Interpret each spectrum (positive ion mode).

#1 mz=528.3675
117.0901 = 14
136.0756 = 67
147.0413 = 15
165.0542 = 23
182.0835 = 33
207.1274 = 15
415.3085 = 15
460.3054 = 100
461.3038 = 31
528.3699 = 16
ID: Ion formula probably C32H50NO5+. A better scan would help confirm this. Observed at 7.5 min.
Annotated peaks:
- 117.0901 C6H13O2+
- 136.0756 C8H10NO+
- 165.0542 C9H9O3+
- 415.3085 C26H41NO3+•
- 460.3054 C27H42NO5+ loss of C5H8
- 461.3038 C31H41O3+ loss of CH9NO2
- 528.3699 precursor

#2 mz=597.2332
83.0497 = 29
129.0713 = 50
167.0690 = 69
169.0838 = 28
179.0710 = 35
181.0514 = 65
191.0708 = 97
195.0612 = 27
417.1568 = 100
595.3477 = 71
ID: Low-mass fragments fit 83.0497 C5H7O+. Observed at 4.1 min.

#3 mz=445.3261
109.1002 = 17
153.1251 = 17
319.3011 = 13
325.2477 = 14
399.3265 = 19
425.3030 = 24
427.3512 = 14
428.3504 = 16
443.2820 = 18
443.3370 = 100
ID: Unassigned. Observed at 7.1 min.

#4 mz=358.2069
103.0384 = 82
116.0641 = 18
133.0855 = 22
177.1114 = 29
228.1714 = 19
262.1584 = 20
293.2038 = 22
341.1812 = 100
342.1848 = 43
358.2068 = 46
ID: Mass differences fit NH3 to 341.1812. Low-mass fragments fit 103.0384 C4H7O3+. Observed at 2.8 min.

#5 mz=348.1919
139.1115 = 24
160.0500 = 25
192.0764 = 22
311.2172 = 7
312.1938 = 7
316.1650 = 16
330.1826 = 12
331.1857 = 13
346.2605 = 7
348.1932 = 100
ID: Mass differences fit CH4O to 316.1650. Ranked ion formulas (unconfirmed): C18H26N3O4+ (66% of fragment height). The first would be C18H25N3O4 as [M+H]+. Assuming C18H26N3O4+: assigned ions: 330.1826 C18H24N3O3+, 316.1650 C17H22N3O3+, 192.0764 C9H10N3O2+, 160.0500 C8H6N3O+, 139.1115 C9H15O+. Observed at 3.9 min.

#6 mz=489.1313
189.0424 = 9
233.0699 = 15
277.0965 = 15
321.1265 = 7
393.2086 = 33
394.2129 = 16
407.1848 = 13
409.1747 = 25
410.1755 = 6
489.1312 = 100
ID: Mass differences fit SO3 to 409.1747. Observed at 2.8 min.

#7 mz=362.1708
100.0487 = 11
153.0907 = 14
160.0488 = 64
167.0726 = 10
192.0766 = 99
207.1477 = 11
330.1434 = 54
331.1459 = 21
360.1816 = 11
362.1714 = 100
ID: Mass differences fit CH4O to 330.1434. Ranked ion formulas (unconfirmed): C18H24N3O5+ (63% of fragment height). The first would be C18H23N3O5 as [M+H]+. Assuming C18H24N3O5+: fragments: 330.1434 C17H20N3O4+, 192.0766 C9H10N3O2+, 153.0907 C9H13O2+. Observed at 4.6 min.

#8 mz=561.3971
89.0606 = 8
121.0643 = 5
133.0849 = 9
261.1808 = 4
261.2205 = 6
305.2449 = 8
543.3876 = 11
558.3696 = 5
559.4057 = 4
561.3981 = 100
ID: Ion formula probably C28H58NaO9+. Another ion of the same compound would help confirm this. Observed at 7.0 min.

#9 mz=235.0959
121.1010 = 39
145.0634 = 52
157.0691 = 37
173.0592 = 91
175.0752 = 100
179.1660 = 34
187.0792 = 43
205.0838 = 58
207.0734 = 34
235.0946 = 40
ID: Ion formula probably C13H15O4+. Possibly formed in the source. Much of the strong signal is not assigned to this ion. Observed at 4.0 min.

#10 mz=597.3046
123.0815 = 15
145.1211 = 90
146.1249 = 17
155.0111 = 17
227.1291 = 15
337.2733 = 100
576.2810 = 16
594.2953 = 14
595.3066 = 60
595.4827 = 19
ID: Tentatively the lipid LPI 18:2 (C27H49O12P, [M+H]+). Observed at 5.7 min.

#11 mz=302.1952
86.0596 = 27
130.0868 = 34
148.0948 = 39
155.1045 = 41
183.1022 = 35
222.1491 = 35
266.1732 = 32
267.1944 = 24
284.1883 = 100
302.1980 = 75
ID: Mass differences fit 2 H2O to 266.1732. Low-mass fragments fit 130.0868 C6H12NO2+, 86.0596 C4H8NO+. Observed at 3.9 min.

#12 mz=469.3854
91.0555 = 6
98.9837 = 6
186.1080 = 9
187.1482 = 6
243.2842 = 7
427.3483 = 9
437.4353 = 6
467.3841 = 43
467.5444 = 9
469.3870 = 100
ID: Unknown. Observed at 9.0 min.

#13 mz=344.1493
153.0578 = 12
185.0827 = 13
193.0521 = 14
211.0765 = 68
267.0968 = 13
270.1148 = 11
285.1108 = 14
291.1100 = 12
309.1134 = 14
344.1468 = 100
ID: Likely formula C19H21NO5 ([M+H]+, ion C19H22NO5+). Observed at 2.3 min.
Annotated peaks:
- 153.0578 C11H7N+•
- 185.0827 C12H11NO+•
- 193.0521 C13H7NO+•
- 211.0765 C14H11O2+ loss of C5H11NO3
- 285.1108 C17H17O4+ loss of C2H5NO
- 291.1100 C15H17NO5+•
- 309.1134 C19H17O4+ loss of H2O + NH3
- 344.1468 precursor

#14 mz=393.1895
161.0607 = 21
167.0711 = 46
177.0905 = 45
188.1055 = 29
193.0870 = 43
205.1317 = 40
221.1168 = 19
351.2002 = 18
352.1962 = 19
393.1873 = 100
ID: Unknown. Observed at 3.3 min.

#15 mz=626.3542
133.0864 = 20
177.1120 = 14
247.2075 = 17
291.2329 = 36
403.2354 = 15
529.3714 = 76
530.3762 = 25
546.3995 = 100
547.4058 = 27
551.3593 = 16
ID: Low-mass fragments fit 133.0864 C6H13O3+. Observed at 6.0 min.

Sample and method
Listed for the study as a whole: Homo sapiens, environmental samples
Acquired on: maXis
Preparation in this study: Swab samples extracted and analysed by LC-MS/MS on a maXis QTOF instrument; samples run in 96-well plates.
Material: house wall surface
Project: Amazon skin and environmental samples
